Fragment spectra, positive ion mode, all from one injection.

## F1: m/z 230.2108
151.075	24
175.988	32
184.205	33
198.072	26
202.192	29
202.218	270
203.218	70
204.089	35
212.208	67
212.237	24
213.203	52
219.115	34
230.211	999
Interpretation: The ion is C13H28NO2+. This scan alone may not settle the call. Elutes at 309 s.

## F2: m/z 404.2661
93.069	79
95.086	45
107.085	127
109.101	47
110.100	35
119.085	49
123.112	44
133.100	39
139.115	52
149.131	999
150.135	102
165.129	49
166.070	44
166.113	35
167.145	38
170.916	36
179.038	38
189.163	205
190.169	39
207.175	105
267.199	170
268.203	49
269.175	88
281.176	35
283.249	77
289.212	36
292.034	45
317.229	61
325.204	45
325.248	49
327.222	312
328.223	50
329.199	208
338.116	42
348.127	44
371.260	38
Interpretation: Likely formula C20H34O7 ([M+NH4]+, ion C20H38NO7+). This scan alone may not settle the call. Elutes at 311 s.
Assigned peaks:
- 269.175 C15H25O4+
- 189.163 C14H21+
- 166.070 C5H12NO5+
- 149.131 C11H17+
- 119.085 C9H11+
- 109.101 C8H13+
- 107.085 C8H11+
- 95.086 C7H11+

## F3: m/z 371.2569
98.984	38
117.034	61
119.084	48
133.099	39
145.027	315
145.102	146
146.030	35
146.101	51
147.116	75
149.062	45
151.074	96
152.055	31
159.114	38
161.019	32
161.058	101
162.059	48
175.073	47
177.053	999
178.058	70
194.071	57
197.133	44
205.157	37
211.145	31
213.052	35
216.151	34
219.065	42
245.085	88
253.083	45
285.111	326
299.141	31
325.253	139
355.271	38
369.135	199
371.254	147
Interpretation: The ion is C24H35O3+. This scan alone may not settle the call. Elutes at 308 s.

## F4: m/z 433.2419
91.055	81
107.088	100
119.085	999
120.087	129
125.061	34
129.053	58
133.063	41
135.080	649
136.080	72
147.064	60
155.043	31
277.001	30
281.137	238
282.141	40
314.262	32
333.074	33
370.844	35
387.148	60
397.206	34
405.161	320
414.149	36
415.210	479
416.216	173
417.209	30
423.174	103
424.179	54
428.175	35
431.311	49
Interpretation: Fragments with one fitting formula: 119.085 C9H11+, 91.055 C7H7+. Candidate ion formulas, none certain: C22H33N4O5+ 0.20. Elutes at 310 s.

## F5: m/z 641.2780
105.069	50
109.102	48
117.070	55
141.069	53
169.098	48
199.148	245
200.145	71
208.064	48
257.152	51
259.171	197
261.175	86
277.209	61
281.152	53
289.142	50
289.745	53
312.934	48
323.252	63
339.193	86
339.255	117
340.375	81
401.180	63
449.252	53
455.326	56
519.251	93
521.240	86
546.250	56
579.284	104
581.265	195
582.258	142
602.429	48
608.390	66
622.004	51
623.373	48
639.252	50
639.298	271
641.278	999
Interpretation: Fragments with one fitting formula: 117.070 C9H9+, 109.102 C8H13+, 105.069 C8H9+. Elutes at 316 s.

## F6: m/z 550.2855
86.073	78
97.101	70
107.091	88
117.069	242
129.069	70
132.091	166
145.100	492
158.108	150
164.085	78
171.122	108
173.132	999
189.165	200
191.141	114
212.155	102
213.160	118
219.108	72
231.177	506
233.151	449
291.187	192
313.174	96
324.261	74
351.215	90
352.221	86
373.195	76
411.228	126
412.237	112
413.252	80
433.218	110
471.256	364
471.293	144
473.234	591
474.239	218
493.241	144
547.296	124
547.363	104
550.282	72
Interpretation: Best ion formula, uncertain: C25H44NO12+. This scan alone may not settle the call. Elutes at 305 s.
Assigned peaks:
- 550.282 C25H44NO12+ precursor
- 473.234 C23H37O10+
- 471.256 C24H39O9+
- 413.252 C22H37O7+
- 351.215 C20H31O5+
- 212.155 C16H20+•
- 173.132 C13H17+
- 158.108 C12H14+•
- 145.100 C11H13+
- 129.069 C10H9+
- 117.069 C9H9+
- 97.101 C7H13+

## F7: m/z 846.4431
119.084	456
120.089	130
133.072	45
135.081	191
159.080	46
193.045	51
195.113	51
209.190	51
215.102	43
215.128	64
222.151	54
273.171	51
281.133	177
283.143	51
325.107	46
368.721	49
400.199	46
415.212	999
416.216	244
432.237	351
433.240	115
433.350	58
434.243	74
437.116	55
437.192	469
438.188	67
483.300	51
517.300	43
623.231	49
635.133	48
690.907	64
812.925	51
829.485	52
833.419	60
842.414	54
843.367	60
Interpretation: Best ion formula, uncertain: C48H64NO12+. Another ion of the same compound would help confirm this. Elutes at 310 s.
Assigned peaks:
- 517.300 C26H45O10+
- 438.188 C25H28NO6+
- 437.192 C26H29O6+
- 437.116 C31H17O3+
- 433.350 C24H49O6+
- 432.237 C24H34NO6+
- 415.212 C24H31O6+
- 325.107 C19H17O5+
- 281.133 C22H17+
- 215.128 C11H19O4+
- 209.190 C14H25O+
- 159.080 C11H11O+
- 135.081 C9H11O+
- 119.084 C9H11+

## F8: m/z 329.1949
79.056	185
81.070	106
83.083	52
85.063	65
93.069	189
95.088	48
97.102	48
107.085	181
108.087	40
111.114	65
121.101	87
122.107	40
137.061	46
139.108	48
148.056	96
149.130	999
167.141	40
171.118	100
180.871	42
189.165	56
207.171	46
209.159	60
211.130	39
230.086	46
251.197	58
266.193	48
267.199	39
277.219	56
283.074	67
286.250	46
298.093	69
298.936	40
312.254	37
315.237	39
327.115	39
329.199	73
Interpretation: The ion is C17H29O6+. This scan alone may not settle the call. Much of the strong signal is not assigned to this ion. Elutes at 315 s.

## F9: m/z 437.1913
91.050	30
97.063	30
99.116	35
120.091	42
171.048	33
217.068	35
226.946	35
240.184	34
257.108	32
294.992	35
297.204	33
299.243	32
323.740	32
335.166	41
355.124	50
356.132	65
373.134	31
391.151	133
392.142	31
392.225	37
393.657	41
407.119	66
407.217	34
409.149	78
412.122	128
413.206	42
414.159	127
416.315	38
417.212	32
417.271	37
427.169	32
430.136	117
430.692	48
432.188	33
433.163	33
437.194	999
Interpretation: Best ion formula, uncertain: C24H30NaO6+. This scan alone may not settle the call. Elutes at 309 s.

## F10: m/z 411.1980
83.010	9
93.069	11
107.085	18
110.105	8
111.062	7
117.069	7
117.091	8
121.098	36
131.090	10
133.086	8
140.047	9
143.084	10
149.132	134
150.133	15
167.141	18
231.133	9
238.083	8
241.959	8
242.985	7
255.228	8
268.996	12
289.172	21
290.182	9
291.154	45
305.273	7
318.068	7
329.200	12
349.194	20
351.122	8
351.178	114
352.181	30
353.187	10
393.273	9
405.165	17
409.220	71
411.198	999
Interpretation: Best ion formula, uncertain: C19H32NaO8+. This scan alone may not settle the call. Elutes at 314 s.
Assigned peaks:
- 411.198 C19H32NaO8+ precursor
- 351.178 C17H28NaO6+
- 167.141 C9H20NaO+
- 149.132 C11H17+
- 133.086 C6H13O3+
- 117.091 C6H13O2+
- 107.085 C8H11+
- 83.010 C2H4NaO2+

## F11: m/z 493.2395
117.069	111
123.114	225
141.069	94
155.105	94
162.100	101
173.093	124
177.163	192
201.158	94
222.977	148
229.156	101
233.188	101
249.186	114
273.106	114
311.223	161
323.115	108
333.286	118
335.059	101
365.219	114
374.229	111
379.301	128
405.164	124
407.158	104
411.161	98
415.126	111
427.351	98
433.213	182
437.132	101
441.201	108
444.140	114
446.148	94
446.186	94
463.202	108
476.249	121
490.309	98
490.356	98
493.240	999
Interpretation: Best ion formula, uncertain: C24H38NaO9+. This scan alone may not settle the call. Elutes at 312 s.

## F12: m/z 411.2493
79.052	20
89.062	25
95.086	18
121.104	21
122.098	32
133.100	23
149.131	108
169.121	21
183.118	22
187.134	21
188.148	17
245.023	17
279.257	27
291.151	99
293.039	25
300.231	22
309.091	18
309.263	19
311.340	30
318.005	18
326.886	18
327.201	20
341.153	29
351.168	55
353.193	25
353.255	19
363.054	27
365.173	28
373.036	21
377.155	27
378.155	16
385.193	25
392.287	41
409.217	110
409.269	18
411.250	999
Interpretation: Best ion formula, uncertain: C24H36NaO4+. This scan alone may not settle the call. Elutes at 306 s.

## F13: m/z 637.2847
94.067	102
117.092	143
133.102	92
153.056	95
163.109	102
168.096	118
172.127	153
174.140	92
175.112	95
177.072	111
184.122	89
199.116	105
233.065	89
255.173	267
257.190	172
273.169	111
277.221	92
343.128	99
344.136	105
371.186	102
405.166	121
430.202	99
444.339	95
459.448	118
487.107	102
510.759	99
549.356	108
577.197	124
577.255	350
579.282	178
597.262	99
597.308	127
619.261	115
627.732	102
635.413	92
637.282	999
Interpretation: Best ion formula, uncertain: C30H46NaO13+. This scan alone may not settle the call. Elutes at 312 s.

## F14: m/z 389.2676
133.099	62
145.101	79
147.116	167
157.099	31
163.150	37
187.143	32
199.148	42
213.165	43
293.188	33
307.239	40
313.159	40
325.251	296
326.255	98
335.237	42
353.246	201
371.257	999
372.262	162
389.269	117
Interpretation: The ion is C24H37O4+. Likely class: Steroids and steroid derivatives. Elutes at 308 s.
Assigned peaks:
- 389.269 C24H37O4+ precursor
- 371.257 C24H35O3+
- 353.246 C24H33O2+
- 335.237 C24H31O+
- 325.251 C23H33O+
- 213.165 C16H21+
- 199.148 C15H19+
- 147.116 C11H15+
- 145.101 C11H13+

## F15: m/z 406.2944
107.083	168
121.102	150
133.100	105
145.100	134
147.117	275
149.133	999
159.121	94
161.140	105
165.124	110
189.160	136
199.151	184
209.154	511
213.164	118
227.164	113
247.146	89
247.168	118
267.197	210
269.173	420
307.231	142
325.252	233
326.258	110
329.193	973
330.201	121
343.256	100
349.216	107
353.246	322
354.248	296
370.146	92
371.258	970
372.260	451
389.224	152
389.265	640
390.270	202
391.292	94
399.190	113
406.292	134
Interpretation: Likely formula C24H36O4 ([M+NH4]+, ion C24H40NO4+). Likely class: Steroids and steroid derivatives. This scan alone may not settle the call. Elutes at 307 s.
Ranked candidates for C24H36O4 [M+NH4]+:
- 3,12-Diketocholanic acid, CC(CCC(=O)O)C1CCC2C3CCC4CC(=O)CCC4(C)C3CC(=O)C12C, p=23%
- 3,7-Diketocholanic acid, CC(CCC(=O)O)C1CCC2C3C(=O)CC4CC(=O)CCC4(C)C3CCC12C, p=6%
- 7alpha-hydroxy-3-oxochol-4-en-24-oate, CC(CCC(=O)O)C1CCC2C3C(O)CC4=CC(=O)CCC4(C)C3CCC12C, p=4%
- not listed, p=67%
Assigned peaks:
- 406.292 C24H40NO4+ precursor
- 371.258 C24H35O3+
- 353.246 C24H33O2+
- 325.252 C23H33O+
- 307.231 C22H29N+•
- 269.173 C15H25O4+
- 247.168 C16H23O2+
- 227.164 C13H23O3+
- 213.164 C16H21+
- 209.154 C13H21O2+
- 149.133 C11H17+
- 147.117 C11H15+
- 133.100 C10H13+

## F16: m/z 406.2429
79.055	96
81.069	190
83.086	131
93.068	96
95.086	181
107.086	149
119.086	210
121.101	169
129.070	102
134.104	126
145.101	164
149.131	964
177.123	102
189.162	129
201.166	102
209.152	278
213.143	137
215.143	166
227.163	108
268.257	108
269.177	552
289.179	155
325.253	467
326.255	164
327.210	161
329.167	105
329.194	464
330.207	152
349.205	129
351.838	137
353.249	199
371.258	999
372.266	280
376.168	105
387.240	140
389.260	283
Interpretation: The ion is C19H36NO8+. This scan alone may not settle the call. Elutes at 308 s.

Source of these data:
Source: Homo sapiens
MS platform: maXis
Study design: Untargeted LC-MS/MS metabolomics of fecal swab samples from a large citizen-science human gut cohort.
Material: feces
Extract: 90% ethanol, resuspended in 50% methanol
Clinical group: unhealthy (not otherwise specified)
Title: AmericanGut3K dataset
